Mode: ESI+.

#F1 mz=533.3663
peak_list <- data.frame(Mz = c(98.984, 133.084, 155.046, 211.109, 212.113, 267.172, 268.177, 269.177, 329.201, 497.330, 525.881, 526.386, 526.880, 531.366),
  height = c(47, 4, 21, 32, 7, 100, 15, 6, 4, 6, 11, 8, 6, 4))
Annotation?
Best ion formula, uncertain: C26H54NaO9+. This ion alone may not settle the call. Confidence 0.69. Eluted at 348 s.

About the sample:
Species: Homo sapiens
MS platform: maXis
This injection: material: skin swab
Study: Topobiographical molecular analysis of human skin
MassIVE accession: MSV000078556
